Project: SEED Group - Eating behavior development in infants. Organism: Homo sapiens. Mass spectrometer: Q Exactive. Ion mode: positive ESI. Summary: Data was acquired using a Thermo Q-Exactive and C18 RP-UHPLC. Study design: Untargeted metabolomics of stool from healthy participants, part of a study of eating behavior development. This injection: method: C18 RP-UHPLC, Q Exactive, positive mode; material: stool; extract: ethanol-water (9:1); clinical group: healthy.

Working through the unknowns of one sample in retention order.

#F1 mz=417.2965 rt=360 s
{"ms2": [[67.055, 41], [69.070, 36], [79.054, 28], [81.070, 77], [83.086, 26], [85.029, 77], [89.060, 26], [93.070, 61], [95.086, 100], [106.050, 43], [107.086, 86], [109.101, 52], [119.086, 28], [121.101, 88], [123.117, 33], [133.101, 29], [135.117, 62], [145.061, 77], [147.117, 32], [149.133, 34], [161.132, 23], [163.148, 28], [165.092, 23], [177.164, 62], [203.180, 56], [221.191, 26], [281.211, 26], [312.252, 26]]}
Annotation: Ion C21H41N2O6+, likely [M+H]+ of C21H40N2O6; structure open. Likely class: Carboxylic acids and derivatives. A better scan would help confirm this.
Peak assignments: 67.055: C5H7+; 69.070: C5H9+; 79.054: C6H7+; 81.070: C6H9+; 83.086: C6H11+; 85.029: C4H5O2+; 93.070: C7H9+; 95.086: C7H11+; 106.050: C3H8NO3+; 107.086: C8H11+; 109.101: C8H13+; 119.086: C9H11+; 123.117: C9H15+; 135.117: C10H15+; 145.061: C5H9N2O3+; 147.117: C11H15+; 149.133: C11H17+; 161.132: C12H17+; 163.148: C12H19+; 165.092: C10H13O2+; 177.164: C13H21+; 203.180: C15H23+; 221.191: C15H25O+; 281.211: C17H29O3+; 312.252: C18H34NO3+
Chance of each structure for C21H40N2O6 [M+H]+: CCCCCCCCCCCCCC(O)CC(=O)NCC(=O)NC(CO)C(=O)O (in silico) (0.12); CC(C)CCCCCCCCCCC(O)CC(=O)NCC(=O)NC(CO)C(=O)O (in silico) (0.05); not listed (0.83)

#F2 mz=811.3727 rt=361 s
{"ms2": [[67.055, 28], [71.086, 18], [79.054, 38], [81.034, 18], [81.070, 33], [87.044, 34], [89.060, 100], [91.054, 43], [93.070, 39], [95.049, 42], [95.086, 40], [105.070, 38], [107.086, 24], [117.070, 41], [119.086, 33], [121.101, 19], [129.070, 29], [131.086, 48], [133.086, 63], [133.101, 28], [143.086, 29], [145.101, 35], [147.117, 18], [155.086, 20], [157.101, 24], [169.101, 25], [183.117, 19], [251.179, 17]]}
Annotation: Low-mass fragments fit 169.101 C13H13+, 157.101 C12H13+, 155.086 C12H11+, 147.117 C11H15+, 145.101 C11H13+, 143.086 C11H11+, 131.086 C10H11+, 129.070 C10H9+, 119.086 C9H11+, 117.070 C9H9+, 107.086 C8H11+, 105.070 C8H9+, 95.086 C7H11+, 95.049 C6H7O+, 93.070 C7H9+, 91.054 C7H7+, 89.060 C4H9O2+, 87.044 C4H7O2+, 81.070 C6H9+, 81.034 C5H5O+, 79.054 C6H7+, 71.086 C5H11+, 67.055 C5H7+.

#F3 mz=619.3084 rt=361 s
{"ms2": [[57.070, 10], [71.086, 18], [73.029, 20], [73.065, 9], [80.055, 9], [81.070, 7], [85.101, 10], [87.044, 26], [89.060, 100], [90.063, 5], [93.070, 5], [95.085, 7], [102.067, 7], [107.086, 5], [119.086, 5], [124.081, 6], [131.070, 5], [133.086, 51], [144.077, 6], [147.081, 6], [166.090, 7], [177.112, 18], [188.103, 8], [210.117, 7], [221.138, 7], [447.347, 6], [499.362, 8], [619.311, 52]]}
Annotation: Low-mass fragments fit 144.077 C5H10N3O2+, 119.086 C9H11+, 95.085 C7H11+, 89.060 C4H9O2+, 87.044 C4H7O2+, 85.101 C6H13+, 81.070 C6H9+, 73.065 C4H9O+, 73.029 C3H5O2+, 71.086 C5H11+, 57.070 C4H9+.

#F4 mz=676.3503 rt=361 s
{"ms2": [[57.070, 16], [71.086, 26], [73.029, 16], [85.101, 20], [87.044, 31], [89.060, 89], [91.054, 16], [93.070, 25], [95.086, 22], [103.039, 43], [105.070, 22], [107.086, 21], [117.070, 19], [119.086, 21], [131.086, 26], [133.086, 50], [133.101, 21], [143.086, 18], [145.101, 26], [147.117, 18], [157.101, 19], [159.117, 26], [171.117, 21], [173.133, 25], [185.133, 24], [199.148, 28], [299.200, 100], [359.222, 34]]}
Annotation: Low-mass fragments fit 173.133 C13H17+, 171.117 C13H15+, 159.117 C12H15+, 157.101 C12H13+, 147.117 C11H15+, 145.101 C11H13+, 143.086 C11H11+, 131.086 C10H11+, 119.086 C9H11+, 117.070 C9H9+, 107.086 C8H11+, 105.070 C8H9+, 103.039 C4H7O3+, 95.086 C7H11+, 93.070 C7H9+, 91.054 C7H7+, 89.060 C4H9O2+, 87.044 C4H7O2+, 85.101 C6H13+, 73.029 C3H5O2+, 71.086 C5H11+, 57.070 C4H9+.

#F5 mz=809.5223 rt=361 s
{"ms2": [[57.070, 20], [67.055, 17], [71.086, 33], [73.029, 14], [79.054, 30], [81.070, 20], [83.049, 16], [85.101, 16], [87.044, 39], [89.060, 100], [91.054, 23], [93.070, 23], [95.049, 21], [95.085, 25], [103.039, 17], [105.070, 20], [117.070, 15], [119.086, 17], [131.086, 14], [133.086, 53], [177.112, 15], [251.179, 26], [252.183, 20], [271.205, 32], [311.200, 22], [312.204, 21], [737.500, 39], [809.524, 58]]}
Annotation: Low-mass fragments fit 131.086 C10H11+, 119.086 C9H11+, 117.070 C9H9+, 105.070 C8H9+, 103.039 C4H7O3+, 95.085 C7H11+, 95.049 C6H7O+, 93.070 C7H9+, 91.054 C7H7+, 89.060 C4H9O2+, 87.044 C4H7O2+, 85.101 C6H13+, 83.049 C5H7O+, 81.070 C6H9+, 79.054 C6H7+, 73.029 C3H5O2+, 71.086 C5H11+, 67.055 C5H7+, 57.070 C4H9+.

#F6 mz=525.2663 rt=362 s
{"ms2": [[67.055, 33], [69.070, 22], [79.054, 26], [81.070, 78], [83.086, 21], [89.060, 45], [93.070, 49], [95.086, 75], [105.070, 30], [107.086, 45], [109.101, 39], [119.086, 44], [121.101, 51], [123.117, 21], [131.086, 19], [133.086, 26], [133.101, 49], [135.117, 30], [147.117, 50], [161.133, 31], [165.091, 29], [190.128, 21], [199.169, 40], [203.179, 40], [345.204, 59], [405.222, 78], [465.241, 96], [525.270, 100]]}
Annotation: Precursor loses C6H12O6 to 345.204. Low-mass fragments fit 161.133 C12H17+, 147.117 C11H15+, 135.117 C10H15+, 131.086 C10H11+, 123.117 C9H15+, 119.086 C9H11+, 109.101 C8H13+, 107.086 C8H11+, 105.070 C8H9+, 95.086 C7H11+, 93.070 C7H9+, 89.060 C4H9O2+, 83.086 C6H11+, 81.070 C6H9+, 79.054 C6H7+, 69.070 C5H9+, 67.055 C5H7+.

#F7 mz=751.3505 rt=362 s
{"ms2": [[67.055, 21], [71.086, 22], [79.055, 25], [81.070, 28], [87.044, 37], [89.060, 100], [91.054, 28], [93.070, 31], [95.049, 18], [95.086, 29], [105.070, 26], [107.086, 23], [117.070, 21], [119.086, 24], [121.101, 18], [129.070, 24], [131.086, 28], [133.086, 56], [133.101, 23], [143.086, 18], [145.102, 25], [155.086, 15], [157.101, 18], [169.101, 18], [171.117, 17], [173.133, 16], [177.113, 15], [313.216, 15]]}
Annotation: Low-mass fragments fit 173.133 C13H17+, 171.117 C13H15+, 169.101 C13H13+, 157.101 C12H13+, 155.086 C12H11+, 145.102 C11H13+, 143.086 C11H11+, 131.086 C10H11+, 129.070 C10H9+, 119.086 C9H11+, 117.070 C9H9+, 107.086 C8H11+, 105.070 C8H9+, 95.086 C7H11+, 95.049 C6H7O+, 93.070 C7H9+, 91.054 C7H7+, 89.060 C4H9O2+, 87.044 C4H7O2+, 81.070 C6H9+, 79.055 C6H7+, 71.086 C5H11+, 67.055 C5H7+. Candidate ion formulas, none certain: C33H55N2O17+ 0.22; C38H55O15+ 0.10; C36H56NaO15+ 0.09.

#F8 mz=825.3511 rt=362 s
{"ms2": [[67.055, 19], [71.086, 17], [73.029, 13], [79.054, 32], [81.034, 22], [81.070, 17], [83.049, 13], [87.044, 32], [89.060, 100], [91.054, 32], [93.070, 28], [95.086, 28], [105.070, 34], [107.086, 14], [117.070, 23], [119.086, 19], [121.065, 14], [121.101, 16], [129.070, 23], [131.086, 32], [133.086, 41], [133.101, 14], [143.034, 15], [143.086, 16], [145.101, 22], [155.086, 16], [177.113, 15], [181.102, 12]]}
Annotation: Low-mass fragments fit 155.086 C12H11+, 145.101 C11H13+, 143.086 C11H11+, 131.086 C10H11+, 129.070 C10H9+, 121.065 C8H9O+, 119.086 C9H11+, 117.070 C9H9+, 107.086 C8H11+, 105.070 C8H9+, 95.086 C7H11+, 93.070 C7H9+, 91.054 C7H7+, 89.060 C4H9O2+, 87.044 C4H7O2+, 83.049 C5H7O+, 81.070 C6H9+, 81.034 C5H5O+, 79.054 C6H7+, 73.029 C3H5O2+, 71.086 C5H11+, 67.055 C5H7+.

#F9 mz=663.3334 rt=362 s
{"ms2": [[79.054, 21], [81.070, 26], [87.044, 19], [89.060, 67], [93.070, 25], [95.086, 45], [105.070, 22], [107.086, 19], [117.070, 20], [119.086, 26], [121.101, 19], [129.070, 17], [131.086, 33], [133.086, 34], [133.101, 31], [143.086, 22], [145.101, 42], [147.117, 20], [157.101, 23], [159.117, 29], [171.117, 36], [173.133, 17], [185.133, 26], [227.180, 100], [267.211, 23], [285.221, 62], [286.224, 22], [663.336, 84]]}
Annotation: Candidate ion formulas, none certain: C30H51N2O14+ 0.52. Under C30H51N2O14+: assigned ions: 285.221 C20H29O+, 267.211 C20H27+, 227.180 C17H23+, 185.133 C14H17+, 173.133 C13H17+, 171.117 C13H15+, 159.117 C12H15+, 157.101 C12H13+, 147.117 C11H15+, 145.101 C11H13+, 143.086 C11H11+, 131.086 C10H11+, 129.070 C10H9+, 119.086 C9H11+, 117.070 C9H9+, 107.086 C8H11+, 105.070 C8H9+, 95.086 C7H11+, 93.070 C7H9+, 89.060 C4H9O2+, 87.044 C4H7O2+, 81.070 C6H9+, 79.054 C6H7+.

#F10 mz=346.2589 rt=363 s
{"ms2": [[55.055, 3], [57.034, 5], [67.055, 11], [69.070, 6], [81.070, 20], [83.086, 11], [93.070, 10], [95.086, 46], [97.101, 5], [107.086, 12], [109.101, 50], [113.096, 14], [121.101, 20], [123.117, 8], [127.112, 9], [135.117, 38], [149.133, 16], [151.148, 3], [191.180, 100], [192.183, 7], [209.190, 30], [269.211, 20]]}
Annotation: Ion C18H36NO5+, likely [M+NH4]+ of C18H32O5; structure open.
Peak assignments: 57.034: C3H5O+; 67.055: C5H7+; 69.070: C5H9+; 81.070: C6H9+; 83.086: C6H11+; 93.070: C7H9+; 95.086: C7H11+; 97.101: C7H13+; 107.086: C8H11+; 109.101: C8H13+; 113.096: C7H13O+; 123.117: C9H15+; 127.112: C8H15O+; 135.117: C10H15+; 149.133: C11H17+; 209.190: C14H25O+; 269.211: C16H29O3+

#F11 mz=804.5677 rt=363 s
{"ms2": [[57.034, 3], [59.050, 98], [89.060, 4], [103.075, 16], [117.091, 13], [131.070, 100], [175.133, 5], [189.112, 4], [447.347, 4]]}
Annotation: Best ion formula, uncertain: C39H82NO15+.
Peak assignments: 59.050: C3H7O+; 89.060: C4H9O2+; 103.075: C5H11O2+; 117.091: C6H13O2+; 131.070: C6H11O3+; 175.133: C9H19O3+; 189.112: C9H17O4+
Chance of each structure for C39H78O15 [M+NH4]+: CC(O)COC(C)COC(C)COC(C)COC(C)COC(C)COC(C)COC(C)COC(C)COC(C)COC(C)COC(C)COC(C)C(=O)O (in silico) (0.11); CC(O)COC(C)COC(C)COC(C)COC(C)COC(C)COC(C)COC(C)COC(C)COC(C)COC(C)COC(C)COCCC(=O)O (0.06); not listed (0.83)

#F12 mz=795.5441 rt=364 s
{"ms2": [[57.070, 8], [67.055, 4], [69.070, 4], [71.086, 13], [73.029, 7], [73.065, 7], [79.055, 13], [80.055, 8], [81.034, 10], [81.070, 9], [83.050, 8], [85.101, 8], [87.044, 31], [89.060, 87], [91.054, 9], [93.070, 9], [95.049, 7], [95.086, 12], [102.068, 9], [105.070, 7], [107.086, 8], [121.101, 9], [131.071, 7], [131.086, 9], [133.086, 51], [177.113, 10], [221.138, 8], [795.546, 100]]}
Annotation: [M+Na]+ of C39H80O14, probably CC(O)COC(C)COC(C)COC(C)COC(C)COC(C)COC(C)COC(C)COC(C)COC(C)COC(C)COC(C)COC(C)CO. Likely class: Organooxygen compounds. Another ion of the same compound would help confirm this.
Peak assignments: 57.070: C4H9+; 67.055: C5H7+; 69.070: C5H9+; 71.086: C5H11+; 73.029: C3H5O2+; 73.065: C4H9O+; 79.055: C6H7+; 81.034: C5H5O+; 81.070: C6H9+; 83.050: C5H7O+; 85.101: C6H13+; 87.044: C4H7O2+; 89.060: C4H9O2+ (piece *COC(C)CO); 91.054: C7H7+; 93.070: C7H9+; 95.049: C6H7O+; 95.086: C7H11+; 105.070: C8H9+; 107.086: C8H11+; 131.071: C6H11O3+; 131.086: C10H11+; 177.113: C8H17O4+; 221.138: C10H21O5+; 795.546: C39H80NaO14+ (precursor)

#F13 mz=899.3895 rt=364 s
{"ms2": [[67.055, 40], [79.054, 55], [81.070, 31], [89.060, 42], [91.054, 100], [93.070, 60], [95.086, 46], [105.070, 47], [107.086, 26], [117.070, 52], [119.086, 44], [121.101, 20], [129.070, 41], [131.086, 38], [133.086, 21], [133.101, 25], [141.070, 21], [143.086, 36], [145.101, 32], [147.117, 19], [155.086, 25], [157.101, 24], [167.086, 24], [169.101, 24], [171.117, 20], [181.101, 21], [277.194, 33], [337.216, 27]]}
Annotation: Low-mass fragments fit 171.117 C13H15+, 169.101 C13H13+, 157.101 C12H13+, 155.086 C12H11+, 147.117 C11H15+, 145.101 C11H13+, 143.086 C11H11+, 141.070 C11H9+, 131.086 C10H11+, 129.070 C10H9+, 119.086 C9H11+, 117.070 C9H9+, 107.086 C8H11+, 105.070 C8H9+, 95.086 C7H11+, 93.070 C7H9+, 91.054 C7H7+, 89.060 C4H9O2+, 81.070 C6H9+, 79.054 C6H7+, 67.055 C5H7+.

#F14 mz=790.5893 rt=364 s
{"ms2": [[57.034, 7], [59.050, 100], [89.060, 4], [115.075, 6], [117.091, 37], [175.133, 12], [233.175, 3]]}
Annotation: [M+NH4]+ of C39H80O14, probably CC(O)COC(C)COC(C)COC(C)COC(C)COC(C)COC(C)COC(C)COC(C)COC(C)COC(C)COC(C)COC(C)CO. Likely class: Organooxygen compounds.
Peak assignments: 57.034: C3H5O+; 59.050: C3H7O+; 115.075: C6H11O2+; 117.091: C6H13O2+; 175.133: C9H19O3+
Chance of each structure for C39H80O14 [M+NH4]+: CC(O)COC(C)COC(C)COC(C)COC(C)COC(C)COC(C)COC(C)COC(C)COC(C)COC(C)COC(C)COC(C)CO (0.77); not listed (0.23)

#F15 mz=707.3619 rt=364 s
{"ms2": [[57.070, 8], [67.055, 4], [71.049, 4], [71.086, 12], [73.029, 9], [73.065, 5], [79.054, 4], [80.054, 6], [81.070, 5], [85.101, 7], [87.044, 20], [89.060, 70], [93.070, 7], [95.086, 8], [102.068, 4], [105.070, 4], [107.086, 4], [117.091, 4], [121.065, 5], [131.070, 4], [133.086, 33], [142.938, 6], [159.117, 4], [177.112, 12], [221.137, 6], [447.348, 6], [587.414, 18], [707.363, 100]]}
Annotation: Low-mass fragments fit 159.117 C12H15+, 121.065 C8H9O+, 117.091 C6H13O2+, 107.086 C8H11+, 105.070 C8H9+, 95.086 C7H11+, 93.070 C7H9+, 89.060 C4H9O2+, 87.044 C4H7O2+, 85.101 C6H13+, 81.070 C6H9+, 79.054 C6H7+, 73.065 C4H9O+, 73.029 C3H5O2+, 71.086 C5H11+, 71.049 C4H7O+, 67.055 C5H7+, 57.070 C4H9+. Candidate ion formulas, none certain: C37H55O13+ 0.25.
